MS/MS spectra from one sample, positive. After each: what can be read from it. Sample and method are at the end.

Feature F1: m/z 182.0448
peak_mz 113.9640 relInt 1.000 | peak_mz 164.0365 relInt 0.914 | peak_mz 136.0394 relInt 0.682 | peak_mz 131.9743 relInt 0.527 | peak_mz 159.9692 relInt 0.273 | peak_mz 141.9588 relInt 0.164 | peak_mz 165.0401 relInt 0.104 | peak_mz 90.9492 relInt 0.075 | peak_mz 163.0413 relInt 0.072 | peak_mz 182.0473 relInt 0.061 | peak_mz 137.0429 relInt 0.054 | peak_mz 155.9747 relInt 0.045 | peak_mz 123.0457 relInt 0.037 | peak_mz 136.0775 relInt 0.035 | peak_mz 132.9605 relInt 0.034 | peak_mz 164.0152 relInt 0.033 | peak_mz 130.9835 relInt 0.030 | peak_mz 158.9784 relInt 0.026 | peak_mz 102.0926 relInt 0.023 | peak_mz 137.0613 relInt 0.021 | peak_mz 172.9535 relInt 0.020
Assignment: Mass differences fit CH2O2 to 136.0394. The ion is C8H8NO4+. A better scan would help confirm this. Much of the strong signal is not assigned to this ion. It comes off at 0.7 min.

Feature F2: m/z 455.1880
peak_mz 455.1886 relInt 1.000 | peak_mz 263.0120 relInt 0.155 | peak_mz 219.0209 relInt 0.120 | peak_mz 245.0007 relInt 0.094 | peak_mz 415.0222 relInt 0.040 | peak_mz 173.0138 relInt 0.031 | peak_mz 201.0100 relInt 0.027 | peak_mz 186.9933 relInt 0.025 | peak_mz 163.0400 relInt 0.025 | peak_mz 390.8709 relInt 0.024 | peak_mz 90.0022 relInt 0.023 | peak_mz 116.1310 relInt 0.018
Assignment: The ion is C20H32NaO10+. This ion alone may not settle the call. It comes off at 0.8 min.

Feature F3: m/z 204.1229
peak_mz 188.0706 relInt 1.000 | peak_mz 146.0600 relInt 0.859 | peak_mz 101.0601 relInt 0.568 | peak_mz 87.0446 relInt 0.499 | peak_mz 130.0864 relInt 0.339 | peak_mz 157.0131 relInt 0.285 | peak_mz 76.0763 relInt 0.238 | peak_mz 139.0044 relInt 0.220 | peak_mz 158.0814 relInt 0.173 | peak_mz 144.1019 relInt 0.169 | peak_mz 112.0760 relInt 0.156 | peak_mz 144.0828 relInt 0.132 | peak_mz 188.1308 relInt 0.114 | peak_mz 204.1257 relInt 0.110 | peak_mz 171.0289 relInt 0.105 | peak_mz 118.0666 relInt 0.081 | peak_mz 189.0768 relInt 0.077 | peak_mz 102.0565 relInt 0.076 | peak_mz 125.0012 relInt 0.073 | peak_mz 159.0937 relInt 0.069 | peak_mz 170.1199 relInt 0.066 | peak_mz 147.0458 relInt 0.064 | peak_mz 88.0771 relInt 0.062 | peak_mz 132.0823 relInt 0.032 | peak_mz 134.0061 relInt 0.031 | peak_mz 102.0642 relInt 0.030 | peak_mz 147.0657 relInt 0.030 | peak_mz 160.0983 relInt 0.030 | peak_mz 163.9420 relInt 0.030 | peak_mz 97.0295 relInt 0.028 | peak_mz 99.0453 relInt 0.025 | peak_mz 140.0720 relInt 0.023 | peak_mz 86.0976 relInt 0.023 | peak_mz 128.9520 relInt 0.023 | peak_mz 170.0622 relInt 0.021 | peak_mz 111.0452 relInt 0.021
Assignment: Mass differences fit C2H6O to 158.0814, C2H4O2 to 144.1019. Peaks explained: 101.0601 C5H9O2+, 87.0446 C4H7O2+. Best ion formula, uncertain: C9H18NO4+. Much of the strong signal is not assigned to this ion. It comes off at 0.6 min.

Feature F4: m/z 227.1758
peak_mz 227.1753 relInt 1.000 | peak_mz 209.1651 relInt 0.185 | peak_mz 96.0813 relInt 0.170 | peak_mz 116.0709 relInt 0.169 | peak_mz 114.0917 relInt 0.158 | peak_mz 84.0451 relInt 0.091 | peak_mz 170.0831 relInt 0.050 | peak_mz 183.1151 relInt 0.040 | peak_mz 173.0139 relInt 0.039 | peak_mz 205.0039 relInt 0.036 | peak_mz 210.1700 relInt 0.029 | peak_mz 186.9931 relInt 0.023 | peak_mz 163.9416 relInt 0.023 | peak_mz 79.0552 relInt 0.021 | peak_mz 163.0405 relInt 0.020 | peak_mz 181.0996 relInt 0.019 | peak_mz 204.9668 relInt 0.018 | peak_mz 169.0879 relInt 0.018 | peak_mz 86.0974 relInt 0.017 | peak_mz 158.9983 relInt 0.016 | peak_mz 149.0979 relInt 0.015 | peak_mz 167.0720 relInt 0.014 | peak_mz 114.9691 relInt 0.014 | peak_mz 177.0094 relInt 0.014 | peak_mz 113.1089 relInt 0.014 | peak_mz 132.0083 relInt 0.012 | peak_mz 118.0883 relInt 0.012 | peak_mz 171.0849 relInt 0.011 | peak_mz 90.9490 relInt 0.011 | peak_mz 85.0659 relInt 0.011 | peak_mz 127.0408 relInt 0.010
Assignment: Mass differences fit H2O to 209.1651. Fragment formulas: 209.1651 C12H21N2O+, 116.0709 C5H10NO2+, 114.0917 C6H12NO+, 96.0813 C6H10N+. Best ion formula, uncertain: C12H23N2O2+. (p = 0.81). It comes off at 0.6 min.

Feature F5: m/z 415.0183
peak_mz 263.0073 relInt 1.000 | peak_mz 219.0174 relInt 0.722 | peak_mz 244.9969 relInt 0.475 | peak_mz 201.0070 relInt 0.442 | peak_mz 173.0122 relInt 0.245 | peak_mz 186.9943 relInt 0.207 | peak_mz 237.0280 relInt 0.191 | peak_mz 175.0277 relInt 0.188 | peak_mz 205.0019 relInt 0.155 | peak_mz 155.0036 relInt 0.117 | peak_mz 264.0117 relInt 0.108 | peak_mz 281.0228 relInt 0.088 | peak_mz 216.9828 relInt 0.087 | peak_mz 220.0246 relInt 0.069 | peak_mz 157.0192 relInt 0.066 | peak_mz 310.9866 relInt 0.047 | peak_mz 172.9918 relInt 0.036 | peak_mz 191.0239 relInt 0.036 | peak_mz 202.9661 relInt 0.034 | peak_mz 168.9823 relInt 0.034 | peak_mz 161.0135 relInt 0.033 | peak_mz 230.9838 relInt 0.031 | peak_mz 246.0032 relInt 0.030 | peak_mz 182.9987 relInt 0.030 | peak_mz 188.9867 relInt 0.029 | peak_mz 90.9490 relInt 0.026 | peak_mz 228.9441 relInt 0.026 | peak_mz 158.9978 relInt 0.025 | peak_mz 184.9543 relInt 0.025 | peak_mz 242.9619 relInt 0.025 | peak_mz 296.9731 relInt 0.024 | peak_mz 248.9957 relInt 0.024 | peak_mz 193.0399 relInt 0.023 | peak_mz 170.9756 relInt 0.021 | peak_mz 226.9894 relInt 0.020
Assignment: Reads as metal adduct ion. (p = 0.69). It comes off at 0.7 min.

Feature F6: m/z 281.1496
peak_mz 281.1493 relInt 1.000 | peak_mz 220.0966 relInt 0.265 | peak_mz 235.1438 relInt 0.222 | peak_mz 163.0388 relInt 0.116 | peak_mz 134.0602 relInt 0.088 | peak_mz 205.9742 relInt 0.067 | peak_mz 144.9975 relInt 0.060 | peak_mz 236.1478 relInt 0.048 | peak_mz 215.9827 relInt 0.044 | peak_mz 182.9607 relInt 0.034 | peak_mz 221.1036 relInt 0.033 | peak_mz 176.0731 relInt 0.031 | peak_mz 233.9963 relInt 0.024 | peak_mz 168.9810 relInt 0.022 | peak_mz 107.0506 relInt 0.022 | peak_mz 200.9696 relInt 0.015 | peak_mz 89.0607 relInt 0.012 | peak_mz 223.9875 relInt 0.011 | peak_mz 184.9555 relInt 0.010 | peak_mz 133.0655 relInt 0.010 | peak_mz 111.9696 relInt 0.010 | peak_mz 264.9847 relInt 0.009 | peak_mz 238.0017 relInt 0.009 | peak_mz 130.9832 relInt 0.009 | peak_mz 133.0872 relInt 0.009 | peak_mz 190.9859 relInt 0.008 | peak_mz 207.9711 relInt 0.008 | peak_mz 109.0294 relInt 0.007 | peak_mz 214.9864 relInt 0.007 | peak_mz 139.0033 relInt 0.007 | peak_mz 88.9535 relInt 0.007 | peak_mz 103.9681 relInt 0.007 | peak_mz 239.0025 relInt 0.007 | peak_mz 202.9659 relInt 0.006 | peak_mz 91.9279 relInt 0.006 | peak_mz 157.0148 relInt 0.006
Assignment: Mass differences fit CH2O2 to 235.1438. Best ion formula, uncertain: C14H21N2O4+. (p = 0.83). It comes off at 0.8 min.

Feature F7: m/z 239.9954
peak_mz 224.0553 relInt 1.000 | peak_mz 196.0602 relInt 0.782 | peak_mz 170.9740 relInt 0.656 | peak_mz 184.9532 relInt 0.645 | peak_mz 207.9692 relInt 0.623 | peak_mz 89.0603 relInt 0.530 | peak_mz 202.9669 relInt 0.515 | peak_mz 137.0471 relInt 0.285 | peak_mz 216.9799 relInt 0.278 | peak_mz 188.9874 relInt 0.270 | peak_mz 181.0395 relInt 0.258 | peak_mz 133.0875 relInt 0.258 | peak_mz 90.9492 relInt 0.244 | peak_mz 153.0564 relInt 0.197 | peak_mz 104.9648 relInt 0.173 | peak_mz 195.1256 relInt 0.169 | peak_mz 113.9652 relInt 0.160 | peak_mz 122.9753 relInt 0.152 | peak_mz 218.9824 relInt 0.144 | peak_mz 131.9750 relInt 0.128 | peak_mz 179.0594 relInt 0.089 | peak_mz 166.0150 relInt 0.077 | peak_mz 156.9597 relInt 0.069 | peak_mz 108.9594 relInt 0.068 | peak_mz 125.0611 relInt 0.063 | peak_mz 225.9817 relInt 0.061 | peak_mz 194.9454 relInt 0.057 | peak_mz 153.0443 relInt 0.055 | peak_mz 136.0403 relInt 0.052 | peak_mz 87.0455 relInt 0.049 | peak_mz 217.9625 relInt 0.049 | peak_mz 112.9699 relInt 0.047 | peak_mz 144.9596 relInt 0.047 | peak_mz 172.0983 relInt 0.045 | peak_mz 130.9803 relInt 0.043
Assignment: Reads as inorganic or metal-containing ion. A better scan would help confirm this. (p = 0.78). It comes off at 0.8 min.

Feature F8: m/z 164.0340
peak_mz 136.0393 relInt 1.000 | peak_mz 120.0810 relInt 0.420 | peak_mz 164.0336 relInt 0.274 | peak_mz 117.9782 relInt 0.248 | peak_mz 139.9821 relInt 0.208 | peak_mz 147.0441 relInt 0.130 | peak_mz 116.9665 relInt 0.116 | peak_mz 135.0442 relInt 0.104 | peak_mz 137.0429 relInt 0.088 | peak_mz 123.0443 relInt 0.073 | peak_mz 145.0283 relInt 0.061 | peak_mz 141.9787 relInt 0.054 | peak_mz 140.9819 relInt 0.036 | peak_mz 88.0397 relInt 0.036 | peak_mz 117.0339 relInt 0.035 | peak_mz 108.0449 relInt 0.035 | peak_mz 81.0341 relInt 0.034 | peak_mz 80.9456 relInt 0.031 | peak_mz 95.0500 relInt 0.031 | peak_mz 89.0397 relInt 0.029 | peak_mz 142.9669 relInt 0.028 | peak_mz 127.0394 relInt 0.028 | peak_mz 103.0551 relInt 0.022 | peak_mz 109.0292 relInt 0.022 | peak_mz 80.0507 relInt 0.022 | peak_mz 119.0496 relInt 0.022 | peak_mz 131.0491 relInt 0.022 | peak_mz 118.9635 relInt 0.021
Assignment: Mass differences fit CO to 136.0393. The ion is C8H6NO3+. A better scan would help confirm this. It comes off at 0.7 min.

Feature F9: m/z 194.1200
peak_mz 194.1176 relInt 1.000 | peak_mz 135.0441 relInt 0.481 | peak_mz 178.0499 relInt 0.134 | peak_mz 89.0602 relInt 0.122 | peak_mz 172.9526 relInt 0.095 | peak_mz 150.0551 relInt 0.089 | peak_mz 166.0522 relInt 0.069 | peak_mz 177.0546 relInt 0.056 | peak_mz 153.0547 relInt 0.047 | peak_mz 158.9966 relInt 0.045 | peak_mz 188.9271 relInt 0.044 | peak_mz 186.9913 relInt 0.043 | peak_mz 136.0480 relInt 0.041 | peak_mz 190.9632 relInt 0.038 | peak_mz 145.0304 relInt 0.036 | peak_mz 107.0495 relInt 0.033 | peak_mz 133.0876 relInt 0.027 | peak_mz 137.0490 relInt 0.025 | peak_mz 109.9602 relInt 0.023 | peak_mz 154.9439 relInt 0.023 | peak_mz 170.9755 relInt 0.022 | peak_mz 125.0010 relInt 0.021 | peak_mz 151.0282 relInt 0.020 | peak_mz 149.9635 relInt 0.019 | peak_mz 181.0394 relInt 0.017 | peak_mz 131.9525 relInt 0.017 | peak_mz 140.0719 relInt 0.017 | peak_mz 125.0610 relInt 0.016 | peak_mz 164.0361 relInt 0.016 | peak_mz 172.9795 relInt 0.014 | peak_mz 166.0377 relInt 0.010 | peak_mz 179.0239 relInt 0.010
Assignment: Peaks explained: 150.0551 C8H8NO2+, 135.0441 C8H7O2+, 107.0495 C7H7O+. C11H16NO2+; most likely C11H15NO2 as [M+H]+. No structure assigned. (p = 0.84). It comes off at 0.7 min.

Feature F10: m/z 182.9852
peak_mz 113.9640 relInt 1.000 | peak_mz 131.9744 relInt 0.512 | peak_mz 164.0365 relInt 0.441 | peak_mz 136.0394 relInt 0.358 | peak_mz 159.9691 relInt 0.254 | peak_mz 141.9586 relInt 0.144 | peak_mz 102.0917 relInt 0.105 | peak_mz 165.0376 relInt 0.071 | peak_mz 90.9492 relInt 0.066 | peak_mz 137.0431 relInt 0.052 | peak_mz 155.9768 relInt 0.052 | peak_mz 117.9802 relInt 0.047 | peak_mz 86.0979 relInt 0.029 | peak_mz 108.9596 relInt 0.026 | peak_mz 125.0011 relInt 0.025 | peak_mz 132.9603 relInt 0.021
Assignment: Reads as inorganic or metal-containing ion. (p = 0.80). It comes off at 0.7 min.

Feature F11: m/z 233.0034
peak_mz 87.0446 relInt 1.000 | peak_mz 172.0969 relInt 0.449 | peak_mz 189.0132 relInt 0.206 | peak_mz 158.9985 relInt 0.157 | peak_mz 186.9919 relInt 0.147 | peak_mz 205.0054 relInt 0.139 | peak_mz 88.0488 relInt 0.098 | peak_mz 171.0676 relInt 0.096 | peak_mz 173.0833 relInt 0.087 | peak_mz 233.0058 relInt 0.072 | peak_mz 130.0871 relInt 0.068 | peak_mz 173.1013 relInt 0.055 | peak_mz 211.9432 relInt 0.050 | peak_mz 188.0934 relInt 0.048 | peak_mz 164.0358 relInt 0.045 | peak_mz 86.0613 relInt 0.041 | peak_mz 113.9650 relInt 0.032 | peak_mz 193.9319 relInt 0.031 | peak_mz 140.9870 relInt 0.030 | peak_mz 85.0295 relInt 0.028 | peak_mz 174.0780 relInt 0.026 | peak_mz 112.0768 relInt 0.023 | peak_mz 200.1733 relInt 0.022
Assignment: Mass differences fit CO2 to 189.0132. No confident formula. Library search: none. It comes off at 0.7 min.

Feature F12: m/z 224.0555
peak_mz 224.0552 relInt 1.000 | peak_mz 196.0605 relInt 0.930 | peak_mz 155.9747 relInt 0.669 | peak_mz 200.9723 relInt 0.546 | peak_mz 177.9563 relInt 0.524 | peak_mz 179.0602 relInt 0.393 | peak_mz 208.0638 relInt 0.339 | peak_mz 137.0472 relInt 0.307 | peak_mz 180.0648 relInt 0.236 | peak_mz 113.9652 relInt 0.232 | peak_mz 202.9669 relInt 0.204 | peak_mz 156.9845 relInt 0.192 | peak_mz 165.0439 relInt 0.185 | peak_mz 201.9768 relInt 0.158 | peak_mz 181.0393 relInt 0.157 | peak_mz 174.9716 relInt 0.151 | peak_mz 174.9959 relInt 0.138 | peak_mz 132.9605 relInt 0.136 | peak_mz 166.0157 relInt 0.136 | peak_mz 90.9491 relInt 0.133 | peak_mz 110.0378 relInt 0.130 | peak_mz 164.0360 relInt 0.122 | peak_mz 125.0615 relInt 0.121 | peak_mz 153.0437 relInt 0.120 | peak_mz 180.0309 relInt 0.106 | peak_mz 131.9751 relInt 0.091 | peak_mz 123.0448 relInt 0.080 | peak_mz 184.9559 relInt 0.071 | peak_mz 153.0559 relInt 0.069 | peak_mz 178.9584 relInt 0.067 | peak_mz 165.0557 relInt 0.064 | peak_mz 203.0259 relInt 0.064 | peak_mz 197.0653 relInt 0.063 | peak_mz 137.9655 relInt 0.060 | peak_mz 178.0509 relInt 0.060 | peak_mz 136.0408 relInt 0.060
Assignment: Mass differences fit CO to 196.0605. Best ion formula, uncertain: C10H10NO5+. A better scan would help confirm this. Much of the strong signal is not assigned to this ion. It comes off at 0.6 min.

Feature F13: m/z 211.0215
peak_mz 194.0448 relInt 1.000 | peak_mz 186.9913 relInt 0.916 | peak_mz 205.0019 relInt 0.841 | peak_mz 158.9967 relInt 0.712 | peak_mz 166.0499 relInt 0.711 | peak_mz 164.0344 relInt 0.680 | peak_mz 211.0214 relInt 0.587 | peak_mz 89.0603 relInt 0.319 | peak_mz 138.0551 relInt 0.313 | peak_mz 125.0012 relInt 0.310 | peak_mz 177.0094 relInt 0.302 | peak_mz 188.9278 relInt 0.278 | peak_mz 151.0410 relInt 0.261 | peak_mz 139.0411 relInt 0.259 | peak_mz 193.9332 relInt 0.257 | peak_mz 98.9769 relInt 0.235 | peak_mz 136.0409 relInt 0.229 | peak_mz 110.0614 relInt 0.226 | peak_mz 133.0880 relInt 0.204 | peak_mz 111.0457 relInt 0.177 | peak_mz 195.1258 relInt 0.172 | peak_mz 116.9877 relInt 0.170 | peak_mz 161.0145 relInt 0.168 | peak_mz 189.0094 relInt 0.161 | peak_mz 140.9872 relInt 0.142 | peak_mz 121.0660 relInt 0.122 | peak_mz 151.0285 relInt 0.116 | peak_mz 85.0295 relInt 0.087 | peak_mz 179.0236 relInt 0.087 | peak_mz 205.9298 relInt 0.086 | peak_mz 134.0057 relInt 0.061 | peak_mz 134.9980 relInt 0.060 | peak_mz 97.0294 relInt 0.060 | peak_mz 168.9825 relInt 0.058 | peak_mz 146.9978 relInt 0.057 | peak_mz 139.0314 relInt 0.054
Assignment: The ion is C7H8NaO6+. This ion alone may not settle the call. Much of the strong signal is not assigned to this ion. It comes off at 0.6 min.

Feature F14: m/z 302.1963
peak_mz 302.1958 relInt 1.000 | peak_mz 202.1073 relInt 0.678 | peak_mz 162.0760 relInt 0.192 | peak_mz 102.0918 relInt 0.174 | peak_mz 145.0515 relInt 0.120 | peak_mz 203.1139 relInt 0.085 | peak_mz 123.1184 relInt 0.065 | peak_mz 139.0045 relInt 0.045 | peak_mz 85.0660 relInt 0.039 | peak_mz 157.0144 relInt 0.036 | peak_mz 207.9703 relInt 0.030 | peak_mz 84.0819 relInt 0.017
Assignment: C15H28NO5+; most likely C15H27NO5 as [M+H]+. No structure assigned. A better scan would help confirm this. (p = 0.78). It comes off at 0.6 min.
Possible structures for C15H27NO5 [M+H]+ (probability): 0.42 CC1(C)CC(O)CC(C)(C)N1CCOC(=O)CCC(=O)O | 0.58 other

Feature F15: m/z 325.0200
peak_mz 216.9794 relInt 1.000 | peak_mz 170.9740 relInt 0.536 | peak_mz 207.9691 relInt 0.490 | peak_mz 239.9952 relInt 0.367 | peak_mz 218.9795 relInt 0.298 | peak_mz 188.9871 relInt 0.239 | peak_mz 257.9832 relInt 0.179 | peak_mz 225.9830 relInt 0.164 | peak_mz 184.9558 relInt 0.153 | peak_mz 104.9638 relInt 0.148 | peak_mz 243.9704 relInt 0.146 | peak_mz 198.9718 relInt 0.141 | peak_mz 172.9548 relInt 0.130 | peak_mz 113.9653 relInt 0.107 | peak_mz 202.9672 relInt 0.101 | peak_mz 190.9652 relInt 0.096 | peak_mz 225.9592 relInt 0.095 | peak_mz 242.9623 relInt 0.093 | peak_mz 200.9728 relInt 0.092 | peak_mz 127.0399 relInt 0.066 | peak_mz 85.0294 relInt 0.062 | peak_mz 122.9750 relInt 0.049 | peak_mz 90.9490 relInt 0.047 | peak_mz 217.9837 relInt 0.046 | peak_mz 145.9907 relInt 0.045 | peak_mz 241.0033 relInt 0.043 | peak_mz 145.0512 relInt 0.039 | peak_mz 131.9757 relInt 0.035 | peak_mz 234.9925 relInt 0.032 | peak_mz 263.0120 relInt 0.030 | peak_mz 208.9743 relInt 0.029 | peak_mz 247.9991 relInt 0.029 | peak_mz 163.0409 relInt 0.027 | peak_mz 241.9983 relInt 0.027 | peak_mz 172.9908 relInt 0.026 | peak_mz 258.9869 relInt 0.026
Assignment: Reads as inorganic or metal-containing ion. (p = 0.65). It comes off at 0.8 min.

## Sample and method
Sample origin: Zea mays
Acquired on: Q-Exactive
Run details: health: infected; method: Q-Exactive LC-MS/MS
Dataset: 3D-Maize I
Repository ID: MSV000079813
